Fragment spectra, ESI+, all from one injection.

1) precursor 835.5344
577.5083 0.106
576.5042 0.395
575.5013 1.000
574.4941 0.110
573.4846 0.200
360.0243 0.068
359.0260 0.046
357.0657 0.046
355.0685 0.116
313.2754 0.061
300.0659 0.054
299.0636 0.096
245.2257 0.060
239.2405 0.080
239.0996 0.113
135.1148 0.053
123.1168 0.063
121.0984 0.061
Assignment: Probably PI 34:2, C43H79O13P, as [M+H]+. This scan alone may not settle the call. Estimated probability 0.84. Retention time: 422 s.
Annotated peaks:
575.5013 C37H67O4+
574.4941 C37H66O4+•
573.4846 C37H65O4+
245.2257 C18H29+
123.1168 C9H15+

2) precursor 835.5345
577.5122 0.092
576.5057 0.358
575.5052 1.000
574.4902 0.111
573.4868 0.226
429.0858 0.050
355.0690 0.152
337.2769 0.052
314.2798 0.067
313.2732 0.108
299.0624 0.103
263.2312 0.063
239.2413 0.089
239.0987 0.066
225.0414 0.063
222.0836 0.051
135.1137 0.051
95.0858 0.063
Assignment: Probably PI 34:2, C43H79O13P, as [M+H]+. This scan alone may not settle the call. Estimated probability 0.84. Retention time: 426 s.
Annotated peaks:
575.5052 C37H67O4+
573.4868 C37H65O4+
313.2732 C19H37O3+
95.0858 C7H11+

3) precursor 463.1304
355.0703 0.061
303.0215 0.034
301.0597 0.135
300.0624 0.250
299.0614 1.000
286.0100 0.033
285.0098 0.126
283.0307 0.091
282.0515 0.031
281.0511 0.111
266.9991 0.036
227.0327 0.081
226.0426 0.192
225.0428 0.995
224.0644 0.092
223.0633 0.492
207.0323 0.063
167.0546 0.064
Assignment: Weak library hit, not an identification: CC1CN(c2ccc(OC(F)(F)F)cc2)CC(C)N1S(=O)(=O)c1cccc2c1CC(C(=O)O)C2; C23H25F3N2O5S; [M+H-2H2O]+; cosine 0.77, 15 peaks. Formula: undetermined. Retention time: 427 s.

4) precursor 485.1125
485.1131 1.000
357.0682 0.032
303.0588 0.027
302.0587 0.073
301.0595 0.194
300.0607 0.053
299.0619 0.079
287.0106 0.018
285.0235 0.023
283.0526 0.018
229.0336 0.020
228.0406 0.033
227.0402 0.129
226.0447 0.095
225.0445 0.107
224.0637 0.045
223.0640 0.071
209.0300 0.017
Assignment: Best ion formula, uncertain: C23H21F3N2NaO3S+. This ion alone may not settle the call. Estimated probability 0.88. Retention time: 428 s.
Annotated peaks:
485.1131 C23H21F3N2NaO3S+ precursor
229.0336 C10H10FO3S+
209.0300 C8H5F3N2Na+

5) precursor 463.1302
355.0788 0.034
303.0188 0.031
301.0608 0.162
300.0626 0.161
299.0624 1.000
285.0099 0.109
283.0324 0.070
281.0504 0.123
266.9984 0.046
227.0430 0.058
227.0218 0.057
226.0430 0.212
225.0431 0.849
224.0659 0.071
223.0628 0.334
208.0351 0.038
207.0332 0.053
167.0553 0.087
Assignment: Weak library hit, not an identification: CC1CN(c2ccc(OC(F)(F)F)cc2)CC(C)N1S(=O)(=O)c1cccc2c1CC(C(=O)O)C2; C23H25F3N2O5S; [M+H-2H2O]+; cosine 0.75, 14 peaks. Formula: undetermined. Retention time: 429 s.

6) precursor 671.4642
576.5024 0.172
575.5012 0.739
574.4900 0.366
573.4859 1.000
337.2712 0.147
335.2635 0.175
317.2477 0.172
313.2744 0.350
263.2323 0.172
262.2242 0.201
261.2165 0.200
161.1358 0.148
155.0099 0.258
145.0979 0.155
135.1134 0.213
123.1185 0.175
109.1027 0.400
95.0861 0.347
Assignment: Composition C37H68O8P+; not identified further. This scan alone may not settle the call. Retention time: 431 s.

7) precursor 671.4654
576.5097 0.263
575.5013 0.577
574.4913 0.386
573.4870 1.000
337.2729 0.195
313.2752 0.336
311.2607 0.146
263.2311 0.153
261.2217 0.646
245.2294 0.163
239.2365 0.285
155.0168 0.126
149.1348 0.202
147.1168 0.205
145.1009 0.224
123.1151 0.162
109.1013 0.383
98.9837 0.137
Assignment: C37H68O8P+; most likely C37H67O8P as [M+H]+. No structure assigned. Likely class: Glycerophospholipids. Estimated probability 0.87. Retention time: 433 s.
Annotated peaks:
576.5097 C37H68O4+•
575.5013 C37H67O4+ (loss of HO4P)
573.4870 C37H65O4+ (loss of H3PO4)
337.2729 C21H37O3+
261.2217 C18H29O+
239.2365 C16H31O+
147.1168 C11H15+
145.1009 C11H13+
109.1013 C8H13+
98.9837 H4O4P+

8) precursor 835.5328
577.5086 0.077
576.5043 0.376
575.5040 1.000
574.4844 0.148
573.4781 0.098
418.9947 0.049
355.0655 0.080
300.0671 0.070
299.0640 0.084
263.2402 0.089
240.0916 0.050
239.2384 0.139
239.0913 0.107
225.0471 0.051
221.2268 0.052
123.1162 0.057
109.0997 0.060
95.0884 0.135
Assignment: C43H80O13P+; most likely C43H79O13P as [M+H]+. No structure assigned. Likely class: Glycerophospholipids. Estimated probability 0.83. Retention time: 455 s.
Annotated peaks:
575.5040 C37H67O4+
239.0913 C12H15O5+
221.2268 C16H29+
123.1162 C9H15+

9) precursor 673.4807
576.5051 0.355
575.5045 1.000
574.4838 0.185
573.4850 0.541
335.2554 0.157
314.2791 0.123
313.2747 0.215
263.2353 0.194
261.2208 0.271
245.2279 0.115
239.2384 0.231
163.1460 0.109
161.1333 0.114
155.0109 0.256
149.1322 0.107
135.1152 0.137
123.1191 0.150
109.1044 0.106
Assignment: C37H70O8P+; most likely C37H69O8P as [M+H]+. No structure assigned. Likely class: Glycerophospholipids. This scan alone may not settle the call. Estimated probability 0.90. Retention time: 458 s.
Annotated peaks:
575.5045 C37H67O4+ (loss of H3PO4)
573.4850 C37H65O4+ (loss of H5O4P)
313.2747 C19H37O3+
261.2208 C18H29O+
161.1333 C12H17+
155.0109 C3H8O5P+
149.1322 C11H17+

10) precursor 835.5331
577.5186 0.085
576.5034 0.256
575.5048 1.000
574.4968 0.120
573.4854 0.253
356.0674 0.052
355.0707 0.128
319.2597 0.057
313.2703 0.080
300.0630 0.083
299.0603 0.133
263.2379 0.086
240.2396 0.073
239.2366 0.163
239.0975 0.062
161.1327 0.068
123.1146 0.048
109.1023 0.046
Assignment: C43H80O13P+; most likely C43H79O13P as [M+H]+. No structure assigned. Likely class: Glycerophospholipids. Estimated probability 0.84. Retention time: 460 s.
Annotated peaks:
577.5186 C37H69O4+
575.5048 C37H67O4+
574.4968 C37H66O4+•
573.4854 C37H65O4+
263.2379 C18H31O+
239.2366 C16H31O+
161.1327 C12H17+

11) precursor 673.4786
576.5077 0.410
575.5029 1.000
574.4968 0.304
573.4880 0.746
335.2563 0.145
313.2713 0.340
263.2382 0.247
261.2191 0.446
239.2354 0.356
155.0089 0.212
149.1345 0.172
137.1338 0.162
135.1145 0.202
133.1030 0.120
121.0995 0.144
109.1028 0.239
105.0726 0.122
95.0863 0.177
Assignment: C37H70O8P+; most likely C37H69O8P as [M+H]+. No structure assigned. Likely class: Glycerophospholipids. This scan alone may not settle the call. Estimated probability 0.93. Retention time: 461 s.
Annotated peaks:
575.5029 C37H67O4+ (loss of H3PO4)
574.4968 C37H66O4+•
573.4880 C37H65O4+ (loss of H5O4P)
335.2563 C21H35O3+
95.0863 C7H11+

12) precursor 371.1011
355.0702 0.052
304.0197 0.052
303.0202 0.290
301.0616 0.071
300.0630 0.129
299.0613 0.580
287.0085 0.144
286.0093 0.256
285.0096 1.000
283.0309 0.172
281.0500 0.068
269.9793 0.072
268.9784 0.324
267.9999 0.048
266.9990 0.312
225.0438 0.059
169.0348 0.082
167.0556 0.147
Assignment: Reads as siloxane background ion. Estimated probability 0.95. Retention time: 463 s.

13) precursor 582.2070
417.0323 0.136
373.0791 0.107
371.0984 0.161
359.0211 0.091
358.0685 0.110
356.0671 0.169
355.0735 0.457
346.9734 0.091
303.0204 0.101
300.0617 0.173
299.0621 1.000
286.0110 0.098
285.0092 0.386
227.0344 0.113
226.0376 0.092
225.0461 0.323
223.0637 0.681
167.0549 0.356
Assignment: Reads as siloxane background ion. This scan alone may not settle the call. Estimated probability 0.93. Retention time: 464 s.

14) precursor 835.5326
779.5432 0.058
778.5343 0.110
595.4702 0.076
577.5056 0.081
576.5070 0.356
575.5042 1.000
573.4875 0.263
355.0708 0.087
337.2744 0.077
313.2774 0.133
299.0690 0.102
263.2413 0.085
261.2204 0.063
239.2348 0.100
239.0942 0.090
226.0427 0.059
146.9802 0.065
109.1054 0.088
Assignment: C43H80O13P+; most likely C43H79O13P as [M+H]+. No structure assigned. Likely class: Glycerophospholipids. Estimated probability 0.91. Retention time: 467 s.
Annotated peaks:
779.5432 C41H80O11P+ (loss of C2O2)
595.4702 C32H68O7P+
577.5056 C33H69O7+
575.5042 C37H67O4+
573.4875 C37H65O4+
337.2744 C21H37O3+
261.2204 C18H29O+

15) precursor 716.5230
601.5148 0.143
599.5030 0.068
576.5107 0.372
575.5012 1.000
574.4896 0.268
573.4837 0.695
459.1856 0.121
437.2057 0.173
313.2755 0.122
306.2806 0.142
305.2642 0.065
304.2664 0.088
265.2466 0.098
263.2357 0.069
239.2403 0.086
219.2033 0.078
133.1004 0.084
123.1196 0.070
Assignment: Composition C39H75NO8P+; not identified further. Likely class: Glycerophospholipids. This scan alone may not settle the call. Estimated probability 0.91. Retention time: 468 s.
Annotated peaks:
576.5107 C33H71NO4P+ (loss of C6H4O4)
575.5012 C37H67O4+ (loss of C2H8NO4P)
313.2755 C22H35N+•
263.2357 C18H31O+
133.1004 C10H13+

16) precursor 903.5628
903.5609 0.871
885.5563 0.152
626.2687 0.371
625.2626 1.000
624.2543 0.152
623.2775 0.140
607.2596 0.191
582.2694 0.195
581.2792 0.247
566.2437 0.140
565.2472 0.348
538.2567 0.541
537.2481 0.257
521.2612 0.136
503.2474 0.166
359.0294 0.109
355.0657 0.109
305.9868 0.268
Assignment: Best ion formula, uncertain: C55H75N4O7+. This scan alone may not settle the call. Estimated probability 0.78. Retention time: 482 s.
Annotated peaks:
903.5609 C55H75N4O7+ precursor
885.5563 C55H73N4O6+ (loss of H2O)
625.2626 C35H37N4O7+
624.2543 C35H36N4O7+•
623.2775 C37H39N2O7+
582.2694 C35H38N2O6+•
581.2792 C36H39NO6+•
565.2472 C35H35NO6+•
537.2481 C32H33N4O4+
503.2474 C25H35N4O7+
Ranked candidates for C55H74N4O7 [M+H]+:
C=Cc1c(C)c2cc3nc(c4c5nc(cc6[nH]c(cc1[nH]2)c(C)c6CC)C(C)=C5C(=O)OC4(O)C(=O)OC)C(CCC(=O)OCC=C(C)CCCC(C)CCCC(C)CCCC(C)C)C3C (10%)
C=Cc1c(C)c2cc3nc(c4c5nc(cc6[nH]c(cc1[nH]2)c(C)c6CC)C(C)=C5C1(O)OOC41C(=O)OC)C(CCC(=O)OCC=C(C)CCCC(C)CCCC(C)CCCC(C)C)C3C (5%)
something else (85%)

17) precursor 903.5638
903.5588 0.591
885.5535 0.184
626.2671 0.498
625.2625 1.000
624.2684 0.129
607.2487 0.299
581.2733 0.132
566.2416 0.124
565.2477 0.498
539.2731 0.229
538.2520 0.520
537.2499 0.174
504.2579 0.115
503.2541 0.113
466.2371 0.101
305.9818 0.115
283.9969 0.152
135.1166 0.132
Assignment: Best ion formula, uncertain: C55H75N4O7+. Likely class: Tetrapyrroles and derivatives. Estimated probability 0.61. Retention time: 483 s.
Annotated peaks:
903.5588 C55H75N4O7+ precursor
885.5535 C55H73N4O6+ (loss of H2O)
625.2625 C35H37N4O7+
624.2684 C36H38N3O7+
581.2733 C34H37N4O5+
566.2416 C34H34N2O6+•
565.2477 C35H35NO6+•
539.2731 C30H39N2O7+
538.2520 C29H36N3O7+
537.2499 C32H33N4O4+
504.2579 C25H36N4O7+•
503.2541 C30H35N2O5+
466.2371 C31H32NO3+
135.1166 C10H15+

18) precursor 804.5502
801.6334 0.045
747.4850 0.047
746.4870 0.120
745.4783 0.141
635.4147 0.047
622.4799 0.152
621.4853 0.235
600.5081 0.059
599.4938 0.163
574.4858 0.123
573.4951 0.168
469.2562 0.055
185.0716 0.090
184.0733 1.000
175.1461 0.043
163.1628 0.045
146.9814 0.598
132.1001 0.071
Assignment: C46H79NO8P+; most likely C46H78NO8P as [M+H]+. No structure assigned. Likely class: Glycerophospholipids. Estimated probability 0.77. Retention time: 483 s.
Annotated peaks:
746.4870 C43H71O8P+•
745.4783 C43H70O8P+ (loss of C3H9N)
600.5081 C35H71NO4P+
184.0733 C5H15NO4P+

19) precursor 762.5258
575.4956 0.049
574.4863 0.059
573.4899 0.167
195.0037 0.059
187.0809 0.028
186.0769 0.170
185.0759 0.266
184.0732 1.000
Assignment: C40H77NO10P+; most likely C40H76NO10P as [M+H]+. No structure assigned. Likely class: Glycerophospholipids. Estimated probability 0.95. Retention time: 483 s.
Annotated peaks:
573.4899 C37H65O4+ (loss of C3H12NO6P)
184.0732 C5H15NO4P+

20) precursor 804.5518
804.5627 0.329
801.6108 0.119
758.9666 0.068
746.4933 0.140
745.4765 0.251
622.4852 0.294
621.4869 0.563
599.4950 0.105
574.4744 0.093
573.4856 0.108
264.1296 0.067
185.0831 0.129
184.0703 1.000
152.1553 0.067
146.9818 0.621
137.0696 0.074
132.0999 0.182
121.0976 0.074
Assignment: Composition C46H79NO8P+; not identified further. Retention time: 484 s.

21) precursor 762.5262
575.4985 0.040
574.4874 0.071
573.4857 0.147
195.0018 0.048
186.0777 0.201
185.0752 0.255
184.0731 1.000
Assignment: C40H77NO10P+; most likely C40H76NO10P as [M+H]+. No structure assigned. Likely class: Glycerophospholipids. Estimated probability 0.95. Retention time: 485 s.
Annotated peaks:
573.4857 C37H65O4+ (loss of C3H12NO6P)
184.0731 C5H15NO4P+

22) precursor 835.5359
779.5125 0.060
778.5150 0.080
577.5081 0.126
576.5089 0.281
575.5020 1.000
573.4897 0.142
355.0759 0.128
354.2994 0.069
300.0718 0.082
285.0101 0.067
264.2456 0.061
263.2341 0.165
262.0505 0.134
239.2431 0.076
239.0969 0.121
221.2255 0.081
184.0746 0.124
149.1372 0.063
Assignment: C43H80O13P+; most likely C43H79O13P as [M+H]+. No structure assigned. Likely class: Glycerophospholipids. This scan alone may not settle the call. Estimated probability 0.79. Retention time: 488 s.
Annotated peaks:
576.5089 C37H68O4+•
575.5020 C37H67O4+
573.4897 C37H65O4+
221.2255 C16H29+

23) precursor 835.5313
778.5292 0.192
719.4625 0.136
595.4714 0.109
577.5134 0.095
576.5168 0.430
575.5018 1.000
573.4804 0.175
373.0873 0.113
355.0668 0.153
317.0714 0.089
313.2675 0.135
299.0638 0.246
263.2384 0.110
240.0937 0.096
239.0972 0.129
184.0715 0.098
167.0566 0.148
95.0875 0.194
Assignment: C43H80O13P+; most likely C43H79O13P as [M+H]+. No structure assigned. Retention time: 488 s.

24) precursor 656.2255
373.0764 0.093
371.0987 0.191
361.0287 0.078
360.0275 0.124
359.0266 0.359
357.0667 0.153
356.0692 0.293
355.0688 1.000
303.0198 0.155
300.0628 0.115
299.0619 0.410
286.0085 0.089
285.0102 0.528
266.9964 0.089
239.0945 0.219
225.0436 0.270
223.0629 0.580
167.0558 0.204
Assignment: Reads as siloxane background ion. Estimated probability 0.95. Retention time: 492 s.

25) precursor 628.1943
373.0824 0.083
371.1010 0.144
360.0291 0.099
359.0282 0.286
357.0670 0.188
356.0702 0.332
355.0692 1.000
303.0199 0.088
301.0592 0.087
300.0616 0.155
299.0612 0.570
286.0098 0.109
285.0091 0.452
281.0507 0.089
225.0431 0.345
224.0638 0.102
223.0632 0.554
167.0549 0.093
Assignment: Reads as siloxane background ion. Estimated probability 0.95. Retention time: 492 s.

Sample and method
Acquired on: maXis
Run type: blank
Method: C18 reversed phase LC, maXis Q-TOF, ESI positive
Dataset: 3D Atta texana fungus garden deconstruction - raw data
Tags: Atta texana, Fungus-growing Atta texana
